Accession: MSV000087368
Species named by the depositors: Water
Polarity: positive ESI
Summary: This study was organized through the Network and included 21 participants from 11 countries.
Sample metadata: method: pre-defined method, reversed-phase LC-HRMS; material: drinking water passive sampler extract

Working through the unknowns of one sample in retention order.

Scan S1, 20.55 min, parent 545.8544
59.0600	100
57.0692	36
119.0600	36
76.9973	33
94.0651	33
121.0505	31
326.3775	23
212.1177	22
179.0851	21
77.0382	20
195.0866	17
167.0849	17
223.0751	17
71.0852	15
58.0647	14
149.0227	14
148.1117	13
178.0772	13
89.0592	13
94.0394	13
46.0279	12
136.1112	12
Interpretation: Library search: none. No formula scored well. By mass alone: 148.1117 C10H14N+, 94.0651 C6H8N+, 77.0382 C6H5+, 71.0852 C5H11+, 59.0600 C2H7N2+, 58.0647 C3H8N+.

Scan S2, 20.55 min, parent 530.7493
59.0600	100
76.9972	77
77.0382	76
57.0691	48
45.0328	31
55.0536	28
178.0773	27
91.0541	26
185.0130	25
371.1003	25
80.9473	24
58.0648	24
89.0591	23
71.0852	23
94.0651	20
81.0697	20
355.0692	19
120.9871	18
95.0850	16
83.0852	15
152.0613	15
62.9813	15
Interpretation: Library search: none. No formula scored well. By mass alone: 94.0651 C6H8N+, 91.0541 C7H7+, 83.0852 C6H11+, 81.0697 C6H9+, 77.0382 C6H5+, 71.0852 C5H11+, 59.0600 C2H7N2+, 58.0648 C3H8N+. Possible markers: 91.0541 (benzyl or tropylium).

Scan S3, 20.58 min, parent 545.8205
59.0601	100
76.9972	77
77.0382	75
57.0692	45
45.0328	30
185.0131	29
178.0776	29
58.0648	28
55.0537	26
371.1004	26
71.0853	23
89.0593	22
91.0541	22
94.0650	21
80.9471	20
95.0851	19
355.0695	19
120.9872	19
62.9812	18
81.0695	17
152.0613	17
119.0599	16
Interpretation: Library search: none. No formula scored well. By mass alone: 95.0851 C7H11+, 94.0650 C6H8N+, 91.0541 C7H7+, 81.0695 C6H9+, 77.0382 C6H5+, 71.0853 C5H11+, 59.0601 C2H7N2+, 58.0648 C3H8N+. Possible markers: 91.0541 (benzyl or tropylium).

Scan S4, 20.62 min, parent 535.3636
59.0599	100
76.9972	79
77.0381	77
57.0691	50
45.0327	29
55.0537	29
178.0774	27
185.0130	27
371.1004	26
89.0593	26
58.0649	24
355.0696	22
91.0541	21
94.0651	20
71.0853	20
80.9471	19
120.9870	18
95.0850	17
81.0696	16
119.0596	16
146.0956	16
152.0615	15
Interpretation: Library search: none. No formula scored well. By mass alone: 94.0651 C6H8N+, 91.0541 C7H7+, 81.0696 C6H9+, 71.0853 C5H11+, 59.0599 C2H7N2+, 58.0649 C3H8N+. Possible markers: 91.0541 (benzyl or tropylium).

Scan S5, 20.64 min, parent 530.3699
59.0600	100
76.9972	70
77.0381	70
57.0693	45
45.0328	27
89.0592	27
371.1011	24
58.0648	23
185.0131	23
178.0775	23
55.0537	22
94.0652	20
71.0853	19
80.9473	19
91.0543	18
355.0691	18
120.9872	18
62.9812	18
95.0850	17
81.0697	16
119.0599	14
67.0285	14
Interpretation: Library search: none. No formula scored well. By mass alone: 94.0652 C6H8N+, 91.0543 C7H7+, 81.0697 C6H9+, 71.0853 C5H11+, 59.0600 C2H7N2+, 58.0648 C3H8N+. Possible markers: 91.0543 (benzyl or tropylium).

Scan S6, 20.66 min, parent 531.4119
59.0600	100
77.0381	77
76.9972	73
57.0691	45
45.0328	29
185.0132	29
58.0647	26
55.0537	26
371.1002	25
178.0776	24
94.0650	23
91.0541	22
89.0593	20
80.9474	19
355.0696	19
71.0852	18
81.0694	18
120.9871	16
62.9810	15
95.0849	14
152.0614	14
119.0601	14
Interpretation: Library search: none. No formula scored well. By mass alone: 119.0601 C7H7N2+, 94.0650 C6H8N+, 91.0541 C7H7+, 89.0593 C4H9O2+, 71.0852 C5H11+, 59.0600 C2H7N2+, 58.0647 C3H8N+. Possible markers: 91.0541 (benzyl or tropylium), 89.0593 (polyethylene glycol unit).

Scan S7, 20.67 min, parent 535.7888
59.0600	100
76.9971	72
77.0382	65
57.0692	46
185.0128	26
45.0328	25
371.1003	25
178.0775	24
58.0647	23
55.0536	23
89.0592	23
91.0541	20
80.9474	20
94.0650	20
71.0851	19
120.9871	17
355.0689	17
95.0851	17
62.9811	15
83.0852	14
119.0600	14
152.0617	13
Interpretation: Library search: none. No formula scored well. By mass alone: 119.0600 C7H7N2+, 94.0650 C6H8N+, 91.0541 C7H7+, 83.0852 C6H11+, 77.0382 C6H5+, 71.0851 C5H11+, 59.0600 C2H7N2+, 58.0647 C3H8N+. Possible markers: 91.0541 (benzyl or tropylium).

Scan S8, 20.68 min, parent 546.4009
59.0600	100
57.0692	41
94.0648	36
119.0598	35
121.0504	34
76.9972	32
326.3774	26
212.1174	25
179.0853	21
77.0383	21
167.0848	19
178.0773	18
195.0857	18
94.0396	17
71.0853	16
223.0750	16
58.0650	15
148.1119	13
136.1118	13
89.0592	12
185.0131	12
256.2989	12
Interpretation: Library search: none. No formula scored well. By mass alone: 148.1119 C10H14N+, 136.1118 C9H14N+, 94.0648 C6H8N+, 94.0396 C4H4N3+, 77.0383 C6H5+, 71.0853 C5H11+, 59.0600 C2H7N2+, 58.0650 C3H8N+.

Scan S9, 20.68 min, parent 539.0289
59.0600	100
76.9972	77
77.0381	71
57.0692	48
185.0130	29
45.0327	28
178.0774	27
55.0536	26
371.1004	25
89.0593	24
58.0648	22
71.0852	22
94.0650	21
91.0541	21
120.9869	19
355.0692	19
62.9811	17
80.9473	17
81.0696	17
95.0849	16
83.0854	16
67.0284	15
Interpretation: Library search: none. No formula scored well. By mass alone: 94.0650 C6H8N+, 91.0541 C7H7+, 83.0854 C6H11+, 81.0696 C6H9+, 71.0852 C5H11+, 59.0600 C2H7N2+, 58.0648 C3H8N+. Possible markers: 91.0541 (benzyl or tropylium).

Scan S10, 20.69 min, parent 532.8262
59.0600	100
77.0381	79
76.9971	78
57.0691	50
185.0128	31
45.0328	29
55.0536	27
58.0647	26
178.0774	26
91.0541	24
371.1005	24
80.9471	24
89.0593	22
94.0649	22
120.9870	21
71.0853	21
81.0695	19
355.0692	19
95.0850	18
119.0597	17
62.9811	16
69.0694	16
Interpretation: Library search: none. No formula scored well. By mass alone: 94.0649 C6H8N+, 91.0541 C7H7+, 81.0695 C6H9+, 71.0853 C5H11+, 59.0600 C2H7N2+, 58.0647 C3H8N+. Possible markers: 91.0541 (benzyl or tropylium).

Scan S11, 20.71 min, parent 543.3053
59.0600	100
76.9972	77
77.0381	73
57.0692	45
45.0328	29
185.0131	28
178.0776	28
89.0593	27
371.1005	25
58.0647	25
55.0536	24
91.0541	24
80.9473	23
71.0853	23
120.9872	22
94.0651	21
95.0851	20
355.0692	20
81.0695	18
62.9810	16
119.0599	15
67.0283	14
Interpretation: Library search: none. No formula scored well. By mass alone: 94.0651 C6H8N+, 91.0541 C7H7+, 89.0593 C4H9O2+, 71.0853 C5H11+, 59.0600 C2H7N2+, 58.0647 C3H8N+. Possible markers: 91.0541 (benzyl or tropylium), 89.0593 (polyethylene glycol unit).

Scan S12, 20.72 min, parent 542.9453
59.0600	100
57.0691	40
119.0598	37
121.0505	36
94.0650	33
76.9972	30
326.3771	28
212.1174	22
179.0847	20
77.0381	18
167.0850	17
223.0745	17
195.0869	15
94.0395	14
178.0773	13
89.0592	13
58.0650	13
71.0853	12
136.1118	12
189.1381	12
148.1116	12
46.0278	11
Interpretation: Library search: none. No formula scored well. By mass alone: 136.1118 C9H14N+, 94.0650 C6H8N+, 71.0853 C5H11+, 59.0600 C2H7N2+, 58.0650 C3H8N+.

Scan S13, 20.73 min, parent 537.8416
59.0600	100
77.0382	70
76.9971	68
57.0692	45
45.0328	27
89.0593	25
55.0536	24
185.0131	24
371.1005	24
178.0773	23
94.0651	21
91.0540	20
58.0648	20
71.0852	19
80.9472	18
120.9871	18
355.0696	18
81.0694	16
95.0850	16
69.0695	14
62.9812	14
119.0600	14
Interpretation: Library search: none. No formula scored well. By mass alone: 119.0600 C7H7N2+, 94.0651 C6H8N+, 91.0540 C7H7+, 77.0382 C6H5+, 71.0852 C5H11+, 69.0695 C5H9+, 59.0600 C2H7N2+, 58.0648 C3H8N+. Possible markers: 91.0540 (benzyl or tropylium).

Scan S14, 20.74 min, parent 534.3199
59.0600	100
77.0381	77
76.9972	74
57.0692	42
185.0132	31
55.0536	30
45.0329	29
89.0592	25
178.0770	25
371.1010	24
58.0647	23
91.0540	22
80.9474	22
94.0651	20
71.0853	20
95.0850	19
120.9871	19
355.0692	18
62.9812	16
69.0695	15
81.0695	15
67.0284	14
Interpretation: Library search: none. No formula scored well. By mass alone: 94.0651 C6H8N+, 91.0540 C7H7+, 81.0695 C6H9+, 71.0853 C5H11+, 69.0695 C5H9+, 59.0600 C2H7N2+, 58.0647 C3H8N+. Possible markers: 91.0540 (benzyl or tropylium).

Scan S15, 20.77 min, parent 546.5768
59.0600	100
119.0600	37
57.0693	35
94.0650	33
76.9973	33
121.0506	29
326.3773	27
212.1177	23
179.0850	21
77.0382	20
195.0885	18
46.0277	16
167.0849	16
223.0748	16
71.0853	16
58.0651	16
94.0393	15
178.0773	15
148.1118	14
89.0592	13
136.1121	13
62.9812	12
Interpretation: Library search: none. No formula scored well. By mass alone: 148.1118 C10H14N+, 136.1121 C9H14N+, 94.0650 C6H8N+, 71.0853 C5H11+, 59.0600 C2H7N2+, 58.0651 C3H8N+.

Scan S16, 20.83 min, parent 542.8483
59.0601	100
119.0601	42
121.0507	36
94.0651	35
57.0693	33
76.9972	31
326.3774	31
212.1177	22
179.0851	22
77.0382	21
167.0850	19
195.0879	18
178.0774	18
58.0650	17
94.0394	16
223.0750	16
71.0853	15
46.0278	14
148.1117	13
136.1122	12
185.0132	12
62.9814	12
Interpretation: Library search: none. No formula scored well. By mass alone: 136.1122 C9H14N+, 119.0601 C7H7N2+, 94.0651 C6H8N+, 77.0382 C6H5+, 71.0853 C5H11+, 59.0601 C2H7N2+, 58.0650 C3H8N+.

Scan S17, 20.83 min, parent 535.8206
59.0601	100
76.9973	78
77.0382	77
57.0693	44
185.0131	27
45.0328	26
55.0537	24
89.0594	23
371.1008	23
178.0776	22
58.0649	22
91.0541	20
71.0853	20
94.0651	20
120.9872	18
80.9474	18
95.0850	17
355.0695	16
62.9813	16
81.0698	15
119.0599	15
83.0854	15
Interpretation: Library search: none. No formula scored well. By mass alone: 94.0651 C6H8N+, 91.0541 C7H7+, 89.0594 C4H9O2+, 81.0698 C6H9+, 77.0382 C6H5+, 71.0853 C5H11+, 59.0601 C2H7N2+, 58.0649 C3H8N+. Possible markers: 91.0541 (benzyl or tropylium), 89.0594 (polyethylene glycol unit).

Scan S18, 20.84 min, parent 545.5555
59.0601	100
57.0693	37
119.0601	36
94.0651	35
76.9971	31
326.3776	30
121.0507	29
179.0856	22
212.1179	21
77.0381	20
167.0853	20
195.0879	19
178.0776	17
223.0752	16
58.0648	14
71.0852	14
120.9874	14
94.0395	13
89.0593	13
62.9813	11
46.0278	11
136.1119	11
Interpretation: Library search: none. No formula scored well. By mass alone: 136.1119 C9H14N+, 119.0601 C7H7N2+, 94.0651 C6H8N+, 89.0593 C4H9O2+, 71.0852 C5H11+, 59.0601 C2H7N2+, 58.0648 C3H8N+.

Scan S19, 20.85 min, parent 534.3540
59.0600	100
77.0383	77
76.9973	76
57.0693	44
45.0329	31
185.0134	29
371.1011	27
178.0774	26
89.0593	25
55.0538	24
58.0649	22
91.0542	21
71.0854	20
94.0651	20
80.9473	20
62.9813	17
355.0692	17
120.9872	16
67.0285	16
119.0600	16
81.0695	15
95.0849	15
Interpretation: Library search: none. No formula scored well. By mass alone: 119.0600 C7H7N2+, 94.0651 C6H8N+, 91.0542 C7H7+, 89.0593 C4H9O2+, 77.0383 C6H5+, 71.0854 C5H11+, 59.0600 C2H7N2+, 58.0649 C3H8N+. Possible markers: 91.0542 (benzyl or tropylium), 89.0593 (polyethylene glycol unit).

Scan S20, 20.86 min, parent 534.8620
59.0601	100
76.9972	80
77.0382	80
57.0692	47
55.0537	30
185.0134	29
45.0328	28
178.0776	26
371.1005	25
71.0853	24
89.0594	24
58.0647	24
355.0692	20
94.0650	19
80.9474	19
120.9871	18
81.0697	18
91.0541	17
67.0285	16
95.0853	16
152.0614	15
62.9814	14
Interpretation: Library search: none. No formula scored well. By mass alone: 94.0650 C6H8N+, 91.0541 C7H7+, 89.0594 C4H9O2+, 81.0697 C6H9+, 77.0382 C6H5+, 71.0853 C5H11+, 59.0601 C2H7N2+, 58.0647 C3H8N+. Possible markers: 91.0541 (benzyl or tropylium), 89.0594 (polyethylene glycol unit).

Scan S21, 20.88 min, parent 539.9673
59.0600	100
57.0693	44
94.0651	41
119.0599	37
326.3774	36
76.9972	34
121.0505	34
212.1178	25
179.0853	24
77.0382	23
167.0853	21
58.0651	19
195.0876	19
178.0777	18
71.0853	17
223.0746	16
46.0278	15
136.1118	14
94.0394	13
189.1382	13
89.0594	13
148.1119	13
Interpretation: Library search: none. No formula scored well. By mass alone: 148.1119 C10H14N+, 136.1118 C9H14N+, 94.0651 C6H8N+, 89.0594 C4H9O2+, 71.0853 C5H11+, 59.0600 C2H7N2+, 58.0651 C3H8N+.

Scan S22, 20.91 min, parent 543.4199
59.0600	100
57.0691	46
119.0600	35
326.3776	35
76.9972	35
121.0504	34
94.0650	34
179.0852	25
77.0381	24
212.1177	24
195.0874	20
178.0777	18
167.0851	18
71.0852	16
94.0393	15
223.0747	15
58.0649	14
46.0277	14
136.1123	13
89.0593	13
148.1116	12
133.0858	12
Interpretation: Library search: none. No formula scored well. By mass alone: 136.1123 C9H14N+, 133.0858 C6H13O3+, 94.0650 C6H8N+, 89.0593 C4H9O2+, 71.0852 C5H11+, 59.0600 C2H7N2+, 58.0649 C3H8N+.
